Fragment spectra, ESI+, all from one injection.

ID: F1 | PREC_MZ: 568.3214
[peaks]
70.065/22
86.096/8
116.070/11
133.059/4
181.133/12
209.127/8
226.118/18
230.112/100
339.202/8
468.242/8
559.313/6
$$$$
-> Low-mass fragments fit 116.070 C5H10NO2+, 86.096 C5H12N+, 70.065 C4H8N+. Commonly read as 70.065 (proline immonium), though other structures fit. tR 370 s.

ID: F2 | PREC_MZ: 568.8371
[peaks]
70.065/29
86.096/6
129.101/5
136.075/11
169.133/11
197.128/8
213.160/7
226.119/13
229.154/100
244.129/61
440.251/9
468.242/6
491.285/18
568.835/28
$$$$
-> Low-mass fragments fit 169.133 C9H17N2O+, 136.075 C8H10NO+, 86.096 C5H12N+, 70.065 C4H8N+. Commonly read as 70.065 (proline immonium), though other structures fit. tR 255 s.

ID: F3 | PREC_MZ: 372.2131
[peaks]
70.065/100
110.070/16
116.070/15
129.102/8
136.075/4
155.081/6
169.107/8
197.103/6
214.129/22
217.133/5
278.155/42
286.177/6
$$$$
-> Low-mass fragments fit 169.107 C7H13N4O+, 155.081 C7H11N2O2+, 129.102 C6H13N2O+, 116.070 C5H10NO2+, 110.070 C5H8N3+, 70.065 C4H8N+. Commonly read as 110.070 (histidine immonium), 70.065 (proline immonium), though other structures fit. tR 281 s.

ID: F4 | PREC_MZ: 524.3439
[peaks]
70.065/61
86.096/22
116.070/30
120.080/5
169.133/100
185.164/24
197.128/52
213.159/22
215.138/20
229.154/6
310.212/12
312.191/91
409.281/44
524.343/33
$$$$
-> [M+H]+ of C26H45N5O6; a weak lead is CC(C)CC(NC(=O)C(N)C(C)C)C(=O)N1CCCC1C(=O)NC(C(=O)N1CCCC1C(=O)O)C(C)C or something close to it. Likely class: Polypeptides. Confidence 0.60. tR 285 s.
Peaks: 70.065 C4H8N+; 86.096 C5H12N+; 116.070 C5H10NO2+; 120.080 C8H10N+; 169.133 C9H17N2O+; 185.164 C10H21N2O+; 197.128 C10H17N2O2+; 213.159 C11H21N2O2+; 215.138 C10H19N2O3+; 229.154 C11H21N2O3+; 310.212 C16H28N3O3+; 312.191 C15H26N3O4+; 524.343 C26H46N5O6+ precursor
Structure candidates for C26H45N5O6 [M+H]+, most likely first: CC(C)CC(NC(=O)C(N)C(C)C)C(=O)N1CCCC1C(=O)NC(C(=O)N1CCCC1C(=O)O)C(C)C, p=0.60; CCC(C)C(NC(=O)C(N)C(C)C)C(=O)N1CCCC1C(=O)NC(C(=O)N1CCCC1C(=O)O)C(C)C (in silico), p=0.03; other, p=0.37

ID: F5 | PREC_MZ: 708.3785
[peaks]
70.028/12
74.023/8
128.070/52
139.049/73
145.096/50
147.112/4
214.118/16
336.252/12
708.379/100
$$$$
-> Low-mass fragments fit 147.112 C6H15N2O2+, 145.096 C6H13N2O2+, 139.049 C6H7N2O2+, 74.023 C2H4NO2+, 70.028 C3H4NO+. tR 551 s.

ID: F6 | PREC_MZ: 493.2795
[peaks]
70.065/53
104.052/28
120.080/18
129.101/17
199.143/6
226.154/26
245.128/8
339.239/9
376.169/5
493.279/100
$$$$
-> Low-mass fragments fit 120.080 C8H10N+, 70.065 C4H8N+. Commonly read as 120.080 (phenylalanine immonium), 70.065 (proline immonium), though other structures fit. tR 350 s.

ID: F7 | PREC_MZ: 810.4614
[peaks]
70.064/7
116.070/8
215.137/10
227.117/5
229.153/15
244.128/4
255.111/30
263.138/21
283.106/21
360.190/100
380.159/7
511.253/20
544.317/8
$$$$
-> Low-mass fragments fit 116.070 C5H10NO2+, 70.064 C4H8N+. tR 428 s.

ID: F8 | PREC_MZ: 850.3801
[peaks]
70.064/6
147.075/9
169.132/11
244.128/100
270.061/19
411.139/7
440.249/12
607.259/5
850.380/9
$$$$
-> Low-mass fragments fit 147.075 C5H11N2O3+, 70.064 C4H8N+. tR 512 s.

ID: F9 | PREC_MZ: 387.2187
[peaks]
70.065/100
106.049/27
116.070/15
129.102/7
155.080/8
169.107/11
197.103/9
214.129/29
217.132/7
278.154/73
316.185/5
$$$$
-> Low-mass fragments fit 169.107 C7H13N4O+, 129.102 C6H13N2O+, 116.070 C5H10NO2+, 106.049 C3H8NO3+, 70.065 C4H8N+. Commonly read as 70.065 (proline immonium), though other structures fit. tR 270 s.

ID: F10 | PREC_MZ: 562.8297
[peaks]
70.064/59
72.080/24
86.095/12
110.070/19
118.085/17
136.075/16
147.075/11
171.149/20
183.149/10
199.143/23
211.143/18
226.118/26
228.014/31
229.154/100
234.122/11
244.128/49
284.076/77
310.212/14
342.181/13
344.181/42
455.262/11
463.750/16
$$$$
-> Low-mass fragments fit 171.149 C9H19N2O+, 147.075 C5H11N2O3+, 118.085 C5H12NO2+, 110.070 C5H8N3+, 86.095 C5H12N+, 72.080 C4H10N+, 70.064 C4H8N+. Commonly read as 110.070 (histidine immonium), 70.064 (proline immonium), though other structures fit. tR 404 s.

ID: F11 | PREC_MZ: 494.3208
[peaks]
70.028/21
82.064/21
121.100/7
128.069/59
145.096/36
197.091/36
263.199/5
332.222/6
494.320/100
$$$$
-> Ion formula probably C26H44N3O6+. Confidence 0.82. tR 527 s.
Peaks: 70.028 C3H4NO+; 82.064 C5H8N+; 121.100 C9H13+; 128.069 C6H10NO2+; 145.096 C6H13N2O2+; 197.091 C9H13N2O3+; 263.199 C17H27O2+; 332.222 C23H28N2+•; 494.320 C26H44N3O6+ precursor

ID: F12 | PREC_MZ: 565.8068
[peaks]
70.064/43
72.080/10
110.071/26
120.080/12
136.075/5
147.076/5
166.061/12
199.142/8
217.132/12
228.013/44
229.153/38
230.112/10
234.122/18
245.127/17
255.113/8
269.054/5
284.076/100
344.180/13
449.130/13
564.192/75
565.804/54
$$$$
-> Low-mass fragments fit 147.076 C5H11N2O3+, 120.080 C8H10N+, 110.071 C5H8N3+, 72.080 C4H10N+, 70.064 C4H8N+. Commonly read as 110.071 (histidine immonium), 70.064 (proline immonium), though other structures fit. tR 402 s.

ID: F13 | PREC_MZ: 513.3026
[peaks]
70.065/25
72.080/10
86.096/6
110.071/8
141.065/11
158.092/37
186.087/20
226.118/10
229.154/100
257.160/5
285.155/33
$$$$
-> Ion formula probably C23H41N6O7+. Confidence 0.59. tR 236 s.
Peaks: 70.065 C4H8N+; 72.080 C4H10N+; 86.096 C5H12N+; 110.071 C5H8N3+; 141.065 C6H9N2O2+; 158.092 C6H12N3O2+; 186.087 C7H12N3O3+; 226.118 C10H16N3O3+; 229.154 C11H21N2O3+; 257.160 C11H21N4O3+; 285.155 C12H21N4O4+

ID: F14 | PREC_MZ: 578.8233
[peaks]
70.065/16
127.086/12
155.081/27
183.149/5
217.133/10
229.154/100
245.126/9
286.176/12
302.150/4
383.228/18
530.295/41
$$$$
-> Low-mass fragments fit 155.081 C7H11N2O2+, 127.086 C6H11N2O+, 70.065 C4H8N+. Commonly read as 70.065 (proline immonium), though other structures fit. tR 312 s.

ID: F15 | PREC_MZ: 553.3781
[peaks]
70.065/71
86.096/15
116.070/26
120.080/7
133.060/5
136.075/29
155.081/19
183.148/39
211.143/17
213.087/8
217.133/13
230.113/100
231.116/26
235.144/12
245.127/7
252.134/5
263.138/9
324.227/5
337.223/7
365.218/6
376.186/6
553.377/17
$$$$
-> Ion formula probably C28H50N5O6+. The selected precursor is its M+1 isotope peak. Confidence 0.58. tR 355 s.

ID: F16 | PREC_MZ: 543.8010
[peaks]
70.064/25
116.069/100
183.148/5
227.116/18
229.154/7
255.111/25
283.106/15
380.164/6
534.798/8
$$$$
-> Low-mass fragments fit 116.069 C5H10NO2+, 70.064 C4H8N+. Commonly read as 70.064 (proline immonium), though other structures fit. tR 506 s.

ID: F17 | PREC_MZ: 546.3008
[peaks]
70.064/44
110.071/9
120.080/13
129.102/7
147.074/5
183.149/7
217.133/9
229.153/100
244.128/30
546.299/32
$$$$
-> Ranked ion formulas (unconfirmed): C25H44N3O10+ (score 0.27, explains 94%). Low-mass fragments fit 129.102 C6H13N2O+, 120.080 C8H10N+, 70.064 C4H8N+. Commonly read as 70.064 (proline immonium), though other structures fit. tR 375 s.

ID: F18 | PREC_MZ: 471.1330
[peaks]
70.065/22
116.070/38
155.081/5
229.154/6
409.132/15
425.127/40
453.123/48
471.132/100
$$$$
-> Ranked ion formulas (unconfirmed): C30H19N2O4+ (score 0.70, explains 92%); C18H23N4O11+ (score 0.14, explains 100%). If right, neutral C30H18N2O4, [M+H]+. If C30H19N2O4+: fragments: 453.123 C30H17N2O3+, 425.127 C29H17N2O2+, 409.132 C29H17N2O+. Losses from the precursor: H2O to 453.123, CH2O2 to 425.127. tR 366 s.

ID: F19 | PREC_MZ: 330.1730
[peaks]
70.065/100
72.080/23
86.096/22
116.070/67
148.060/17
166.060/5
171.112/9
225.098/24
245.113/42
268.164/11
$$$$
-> Low-mass fragments fit 171.112 C8H15N2O2+, 116.070 C5H10NO2+, 86.096 C5H12N+, 72.080 C4H10N+, 70.065 C4H8N+. Commonly read as 86.096 (leucine or isoleucine immonium), 70.065 (proline immonium), though other structures fit. tR 266 s.

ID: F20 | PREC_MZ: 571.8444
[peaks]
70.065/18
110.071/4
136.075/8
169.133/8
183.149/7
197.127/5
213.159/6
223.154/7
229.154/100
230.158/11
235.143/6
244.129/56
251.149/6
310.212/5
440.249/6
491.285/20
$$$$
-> Low-mass fragments fit 169.133 C9H17N2O+, 136.075 C8H10NO+, 70.065 C4H8N+. Commonly read as 70.065 (proline immonium), though other structures fit. tR 256 s.

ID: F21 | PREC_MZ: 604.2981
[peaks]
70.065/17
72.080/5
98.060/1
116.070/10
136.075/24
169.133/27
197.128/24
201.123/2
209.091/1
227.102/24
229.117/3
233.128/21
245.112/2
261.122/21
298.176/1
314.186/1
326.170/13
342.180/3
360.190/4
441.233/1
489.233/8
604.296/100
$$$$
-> Likely beta-casochemotide-1, CC(C)C(NC(=O)C1CCCN1C(=O)C(N)Cc1ccc(O)cc1)C(=O)NC(CCC(=O)O)C(=O)N1CCCC1C(=O)O or a close isomer (C29H41N5O9, [M+H]+). Confidence 0.78. tR 232 s.
Peaks: 70.065 C4H8N+; 72.080 C4H10N+; 98.060 C5H8NO+; 116.070 C5H10NO2+; 136.075 C8H10NO+; 169.133 C9H17N2O+; 197.128 C10H17N2O2+; 201.123 C9H17N2O3+; 209.091 C10H13N2O3+; 227.102 C10H15N2O4+; 229.117 C10H17N2O4+; 233.128 C13H17N2O2+; 245.112 C10H17N2O5+; 261.122 C14H17N2O3+; 326.170 C15H24N3O5+; 342.180 C19H24N3O3+; 360.190 C19H26N3O4+; 489.233 C24H33N4O7+; 604.296 C29H42N5O9+ precursor
Structure candidates for C29H41N5O9 [M+H]+, most likely first: beta-casochemotide-1, CC(C)C(NC(=O)C1CCCN1C(=O)C(N)Cc1ccc(O)cc1)C(=O)NC(CCC(=O)O)C(=O)N1CCCC1C(=O)O, p=0.78; other, p=0.22

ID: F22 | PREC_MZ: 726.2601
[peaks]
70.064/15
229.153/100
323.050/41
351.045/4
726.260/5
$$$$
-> Low-mass fragments fit 70.064 C4H8N+. Commonly read as 70.064 (proline immonium), though other structures fit. tR 558 s.

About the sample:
Organism or sample type: Burkholderia cenocepacia
MS platform: impact II
Medium: LB
Dose: 30 uM
Extract: C18 solid-phase extraction
Time: 48 h
Strain: C5424
Study: Burkholderia trimethoprim SCFM2vsLB
Keywords: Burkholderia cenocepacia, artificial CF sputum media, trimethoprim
